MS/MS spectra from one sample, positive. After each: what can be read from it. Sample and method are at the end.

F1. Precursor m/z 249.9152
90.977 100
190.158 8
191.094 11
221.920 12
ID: Likely inorganic or metal-containing ion. This scan alone may not settle the call. Elutes at 5.9 min.

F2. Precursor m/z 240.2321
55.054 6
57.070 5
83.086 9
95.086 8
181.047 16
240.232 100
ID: Composition C15H30NO+; not identified further. Elutes at 10.3 min.

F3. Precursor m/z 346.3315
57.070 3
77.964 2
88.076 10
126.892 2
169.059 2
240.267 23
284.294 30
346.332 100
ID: Ion C20H44NO3+, likely [M+H]+ of C20H43NO3; structure open. Elutes at 10.5 min.
Possible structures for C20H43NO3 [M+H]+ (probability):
- 2-[2-(2-hydroxyethoxy)ethyl-tetradecylamino]ethanol, CCCCCCCCCCCCCCN(CCO)CCOCCO 46%
- not listed 54%

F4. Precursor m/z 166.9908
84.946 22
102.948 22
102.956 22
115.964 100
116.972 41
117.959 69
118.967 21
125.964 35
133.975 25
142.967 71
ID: Likely inorganic or metal-containing ion. Elutes at 6.0 min.

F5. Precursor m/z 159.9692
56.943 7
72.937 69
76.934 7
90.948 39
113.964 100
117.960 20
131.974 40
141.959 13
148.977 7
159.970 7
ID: Likely inorganic or metal-containing ion. Elutes at 8.4 min.

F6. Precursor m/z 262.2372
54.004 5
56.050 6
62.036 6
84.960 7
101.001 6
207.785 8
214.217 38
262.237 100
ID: Tentatively N,N-bis(2-hydroxyethyl)decan-1-amine oxide, CCCCCCCCCC[N+]([O-])(CCO)CCO or a related isomer (C14H31NO3, [M+H]+). This scan alone may not settle the call. Elutes at 10.2 min.
Possible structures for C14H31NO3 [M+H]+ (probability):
- N,N-bis(2-hydroxyethyl)decan-1-amine oxide, CCCCCCCCCC[N+]([O-])(CCO)CCO 59%
- not listed 41%

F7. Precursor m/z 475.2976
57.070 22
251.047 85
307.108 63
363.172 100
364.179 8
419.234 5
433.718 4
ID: [M+H]+ of C28H43O4P; best candidate, uncertain: bis(2,4-ditert-butylphenyl) hydrogen phosphate, CC(C)(C)c1ccc(OP(=O)(O)Oc2ccc(C(C)(C)C)cc2C(C)(C)C)c(C(C)(C)C)c1. Likely class: Organic phosphoric acids and derivatives. Elutes at 4.8 min.
Possible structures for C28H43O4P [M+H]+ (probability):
- bis(2,4-ditert-butylphenyl) hydrogen phosphate, CC(C)(C)c1ccc(OP(=O)(O)Oc2ccc(C(C)(C)C)cc2C(C)(C)C)c(C(C)(C)C)c1 58%
- not listed 42%

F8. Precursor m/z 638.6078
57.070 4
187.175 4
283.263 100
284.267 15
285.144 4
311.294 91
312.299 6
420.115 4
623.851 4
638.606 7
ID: Formula candidates: C40H80NO4+ (score 0.79, explains 44%). Elutes at 10.5 min.

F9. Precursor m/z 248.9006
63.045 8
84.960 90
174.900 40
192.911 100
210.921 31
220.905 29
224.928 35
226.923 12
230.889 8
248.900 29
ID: Likely inorganic or metal-containing ion. Elutes at 6.9 min.

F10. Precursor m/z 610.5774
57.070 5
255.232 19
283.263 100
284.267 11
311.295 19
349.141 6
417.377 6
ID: Best ion formula, uncertain: C38H76NO4+. Elutes at 3.0 min.
Possible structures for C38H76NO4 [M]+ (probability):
- bis(2-hexadecanoyloxyethyl)-dimethylazanium, CCCCCCCCCCCCCCCC(=O)OCC[N+](C)(C)CCOC(=O)CCCCCCCCCCCCCCC 20%
- not listed 80%

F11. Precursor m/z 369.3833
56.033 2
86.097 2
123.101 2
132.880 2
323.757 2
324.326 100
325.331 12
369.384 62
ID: Neutral losses: C2H7N to 324.326. Tentatively Stearamidopropyl dimethylamine, CCCCCCCCCCCCCCCCCC(=O)NCCCN(C)C or a related isomer (C23H48N2O, [M+H]+). Likely class: Fatty Acyls. Elutes at 5.9 min.
Possible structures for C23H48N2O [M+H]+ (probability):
- Stearamidopropyl dimethylamine, CCCCCCCCCCCCCCCCCC(=O)NCCCN(C)C 46%
- N-[3-(dimethylamino)propyl]-16-methylheptadecanamide, CC(C)CCCCCCCCCCCCCCC(=O)NCCCN(C)C 3%
- not listed 51%

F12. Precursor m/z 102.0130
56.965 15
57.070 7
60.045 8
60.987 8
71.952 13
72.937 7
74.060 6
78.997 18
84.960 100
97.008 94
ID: Likely inorganic or metal-containing ion. Elutes at 6.8 min.

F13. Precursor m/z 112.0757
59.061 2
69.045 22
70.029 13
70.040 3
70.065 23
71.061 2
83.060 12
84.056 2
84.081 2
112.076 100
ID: Neutral losses: C2H2O to 70.065, C3H6 to 70.029. Ion C6H10NO+, likely [M+H]+ of C6H9NO; structure open. Elutes at 5.7 min.

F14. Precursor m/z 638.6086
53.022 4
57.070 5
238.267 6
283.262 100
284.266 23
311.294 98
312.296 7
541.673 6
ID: Best ion formula, uncertain: C40H80NO4+. Elutes at 3.2 min.

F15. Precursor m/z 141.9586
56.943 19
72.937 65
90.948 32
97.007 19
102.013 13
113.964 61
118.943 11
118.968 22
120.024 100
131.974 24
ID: Likely inorganic or metal-containing ion. Elutes at 8.3 min.

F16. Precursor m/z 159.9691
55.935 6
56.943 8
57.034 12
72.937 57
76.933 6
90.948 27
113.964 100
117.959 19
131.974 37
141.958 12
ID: Likely inorganic or metal-containing ion. Elutes at 9.2 min.

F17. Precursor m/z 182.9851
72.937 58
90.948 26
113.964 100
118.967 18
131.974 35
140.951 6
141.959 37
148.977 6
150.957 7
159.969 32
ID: Likely inorganic or metal-containing ion. Elutes at 9.1 min.

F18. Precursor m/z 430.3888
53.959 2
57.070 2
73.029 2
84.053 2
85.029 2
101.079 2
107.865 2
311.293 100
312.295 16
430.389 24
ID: Best ion formula, uncertain: C25H52NO4+. Elutes at 10.4 min.
Possible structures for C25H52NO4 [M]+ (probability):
- bis(2-hydroxyethyl)-methyl-(2-octadecanoyloxyethyl)azanium, CCCCCCCCCCCCCCCCCC(=O)OCC[N+](C)(CCO)CCO 45%
- not listed 55%

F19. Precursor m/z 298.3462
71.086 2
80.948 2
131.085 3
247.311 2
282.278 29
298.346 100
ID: Best ion formula, uncertain: C20H44N+. Elutes at 5.9 min.

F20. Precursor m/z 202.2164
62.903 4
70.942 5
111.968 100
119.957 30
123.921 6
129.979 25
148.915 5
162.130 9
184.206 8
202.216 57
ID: Likely inorganic or metal-containing ion. Elutes at 10.2 min.

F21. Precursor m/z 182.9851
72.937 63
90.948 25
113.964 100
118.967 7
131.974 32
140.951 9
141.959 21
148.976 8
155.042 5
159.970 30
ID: Likely inorganic or metal-containing ion. Elutes at 8.5 min.

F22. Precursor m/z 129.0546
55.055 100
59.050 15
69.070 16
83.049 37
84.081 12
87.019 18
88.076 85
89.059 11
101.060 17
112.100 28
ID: Neutral losses: CO to 101.060, CH2O2 to 83.049, C2H2O3 to 55.055. Elutes at 3.0 min.

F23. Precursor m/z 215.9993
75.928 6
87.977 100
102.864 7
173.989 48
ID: Likely inorganic or metal-containing ion. Elutes at 5.5 min.

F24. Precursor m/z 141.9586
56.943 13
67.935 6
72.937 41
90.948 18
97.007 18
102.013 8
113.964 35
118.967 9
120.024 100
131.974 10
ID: Likely inorganic or metal-containing ion. Elutes at 9.3 min.

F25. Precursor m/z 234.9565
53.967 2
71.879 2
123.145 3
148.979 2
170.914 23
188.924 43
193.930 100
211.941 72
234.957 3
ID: Likely inorganic or metal-containing ion. Elutes at 6.2 min.

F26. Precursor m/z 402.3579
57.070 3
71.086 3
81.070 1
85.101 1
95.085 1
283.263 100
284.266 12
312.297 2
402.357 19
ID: Likely 2-hexadecanoyloxyethyl-bis(2-hydroxyethyl)-methylazanium, CCCCCCCCCCCCCCCC(=O)OCC[N+](C)(CCO)CCO or a close isomer (C23H48NO4, [M]+). Elutes at 5.9 min.
Possible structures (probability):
- 2-hexadecanoyloxyethyl-bis(2-hydroxyethyl)-methylazanium, CCCCCCCCCCCCCCCC(=O)OCC[N+](C)(CCO)CCO as [M]+ 70%
- 2-[2-[2-(methylamino)ethoxy]ethoxy]ethyl hexadecanoate, CCCCCCCCCCCCCCCC(=O)OCCOCCOCCNC as [M+H]+ 5%
- not listed 25%

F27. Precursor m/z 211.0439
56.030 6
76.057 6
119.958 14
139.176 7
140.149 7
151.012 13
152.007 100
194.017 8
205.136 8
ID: Formula candidates: C6H16BrN2O+ (score 0.19, explains 61%). Elutes at 5.4 min.

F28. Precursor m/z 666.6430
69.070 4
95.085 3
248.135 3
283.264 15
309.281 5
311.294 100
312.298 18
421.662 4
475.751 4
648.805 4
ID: Best ion formula, uncertain: C42H84NO4+. Elutes at 3.1 min.
Possible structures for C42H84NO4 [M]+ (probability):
- dimethylbis[2-(octadecanoyloxy)ethyl]azanium, CCCCCCCCCCCCCCCCCC(=O)OCC[N+](C)(C)CCOC(=O)CCCCCCCCCCCCCCCCC 30%
- not listed 70%

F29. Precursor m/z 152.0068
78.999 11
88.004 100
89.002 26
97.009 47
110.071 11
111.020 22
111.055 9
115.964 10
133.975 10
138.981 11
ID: Unknown. Elutes at 5.0 min.

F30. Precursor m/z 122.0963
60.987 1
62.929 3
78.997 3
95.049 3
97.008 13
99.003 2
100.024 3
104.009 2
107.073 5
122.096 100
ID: Ion C8H12N+, likely [M+H]+ of C8H11N; structure open. Elutes at 9.6 min.

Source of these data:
Acquired on: Q Exactive
Study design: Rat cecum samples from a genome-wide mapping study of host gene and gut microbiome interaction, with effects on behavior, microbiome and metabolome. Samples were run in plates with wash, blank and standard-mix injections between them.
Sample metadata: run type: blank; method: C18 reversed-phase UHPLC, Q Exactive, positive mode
Title: SEED - Rat Cecum
